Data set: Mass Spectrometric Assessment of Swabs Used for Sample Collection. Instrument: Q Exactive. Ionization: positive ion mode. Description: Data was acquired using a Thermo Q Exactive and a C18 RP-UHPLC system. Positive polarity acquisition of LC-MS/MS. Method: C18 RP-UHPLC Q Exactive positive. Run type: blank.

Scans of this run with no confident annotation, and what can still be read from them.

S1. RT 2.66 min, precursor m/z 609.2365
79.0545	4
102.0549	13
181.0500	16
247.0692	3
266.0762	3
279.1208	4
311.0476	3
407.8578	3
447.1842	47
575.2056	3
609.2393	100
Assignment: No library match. No formula scored well. Precursor loses C6H10O5 to 447.1842. By mass alone: 102.0549 C4H8NO2+, 79.0545 C6H7+.

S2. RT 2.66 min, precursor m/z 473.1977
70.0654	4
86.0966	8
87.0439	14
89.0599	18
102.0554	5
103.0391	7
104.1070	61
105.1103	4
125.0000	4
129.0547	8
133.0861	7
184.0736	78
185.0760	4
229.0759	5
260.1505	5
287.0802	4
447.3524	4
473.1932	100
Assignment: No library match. No formula scored well. By mass alone: 133.0861 C6H13O3+, 129.0547 C6H9O3+, 104.1070 C5H14NO+, 103.0391 C4H7O3+, 102.0554 C4H8NO2+, 89.0599 C4H9O2+, 87.0439 C4H7O2+, 86.0966 C5H12N+, 70.0654 C4H8N+. Commonly read as 104.1070 (choline), 89.0599 (polyethylene glycol unit), though other structures fit.

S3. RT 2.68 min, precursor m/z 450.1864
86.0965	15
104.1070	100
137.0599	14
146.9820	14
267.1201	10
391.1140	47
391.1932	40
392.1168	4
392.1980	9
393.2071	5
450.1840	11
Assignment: Likely the lipid LPC 9:1;O2 (C17H34NO9P, [M+Na]+). Estimated probability 0.89.
Fragment ions: 450.1840 = C17H34NNaO9P+ precursor | 391.1140 = C14H25NaO9P+ (loss of C3H9N) | 267.1201 = C12H20NaO5+ (loss of C5H14NO4P) | 146.9820 = C2H5NaO4P+ | 137.0599 = C8H9O2+ | 104.1070 = C5H14NO+ | 86.0965 = C5H12N+

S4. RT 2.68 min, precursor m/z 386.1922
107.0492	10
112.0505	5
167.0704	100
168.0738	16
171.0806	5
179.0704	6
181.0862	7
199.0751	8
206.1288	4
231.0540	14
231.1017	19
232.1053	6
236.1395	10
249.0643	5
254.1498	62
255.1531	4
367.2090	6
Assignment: Likely formula C17H27N3O7 ([M+H]+, ion C17H28N3O7+). This scan alone may not settle the call. Estimated probability 0.88.
Fragment ions: 254.1498 = C12H20N3O3+ (loss of C5H8O4) | 236.1395 = C12H18N3O2+ (loss of C5H10O5) | 231.1017 = C14H15O3+ (loss of C3H13N3O4) | 206.1288 = C11H16N3O+ (loss of C6H12O6) | 199.0751 = C13H11O2+ (loss of C4H17N3O5) | 181.0862 = C10H13O3+ | 179.0704 = C10H11O3+ | 171.0806 = C12H11O+ | 167.0704 = C9H11O3+ | 112.0505 = C4H6N3O+ | 107.0492 = C7H7O+

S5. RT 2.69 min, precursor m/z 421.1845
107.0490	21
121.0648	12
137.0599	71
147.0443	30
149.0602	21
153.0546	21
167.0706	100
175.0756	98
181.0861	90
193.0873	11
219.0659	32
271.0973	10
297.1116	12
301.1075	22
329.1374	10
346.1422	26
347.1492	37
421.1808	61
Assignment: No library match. Candidate ion formulas, none certain: C22H29O8+ 0.41. By mass alone: 153.0546 C8H9O3+, 121.0648 C8H9O+, 107.0490 C7H7O+.

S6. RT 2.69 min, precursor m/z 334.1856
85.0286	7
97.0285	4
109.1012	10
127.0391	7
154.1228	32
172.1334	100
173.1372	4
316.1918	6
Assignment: Likely formula C15H27NO7 ([M+H]+, ion C15H28NO7+). Estimated probability 0.86.
Fragment ions: 172.1334 = C9H18NO2+ (loss of C6H10O5) | 154.1228 = C9H16NO+ (loss of C6H12O6) | 127.0391 = C6H7O3+ | 109.1012 = C8H13+ | 97.0285 = C5H5O2+ | 85.0286 = C4H5O2+

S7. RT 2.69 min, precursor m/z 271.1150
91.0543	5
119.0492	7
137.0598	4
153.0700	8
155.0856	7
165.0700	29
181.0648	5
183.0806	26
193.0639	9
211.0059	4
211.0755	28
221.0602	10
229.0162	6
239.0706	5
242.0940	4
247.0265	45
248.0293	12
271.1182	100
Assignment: Likely calcium adduct ion: CaC11H23N2OS+. Estimated probability 0.51.

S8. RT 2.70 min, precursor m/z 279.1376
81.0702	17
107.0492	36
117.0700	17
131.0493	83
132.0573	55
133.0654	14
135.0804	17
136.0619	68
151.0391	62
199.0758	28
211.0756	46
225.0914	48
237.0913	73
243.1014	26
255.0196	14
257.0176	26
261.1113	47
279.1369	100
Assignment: Likely formula C19H18O2 ([M+H]+, ion C19H19O2+). Estimated probability 0.82.
Fragment ions: 279.1369 = C19H19O2+ precursor | 237.0913 = C16H13O2+ (loss of C3H6) | 225.0914 = C15H13O2+ (loss of C4H6) | 211.0756 = C14H11O2+ (loss of C5H8) | 199.0758 = C13H11O2+ (loss of C6H8) | 135.0804 = C9H11O+ (loss of C10H8O) | 133.0654 = C9H9O+ (loss of C10H10O) | 132.0573 = C9H8O+• | 131.0493 = C9H7O+ (loss of C10H12O) | 117.0700 = C9H9+ (loss of C10H10O2) | 107.0492 = C7H7O+ (loss of C12H12O) | 81.0702 = C6H9+ (loss of C13H10O2)
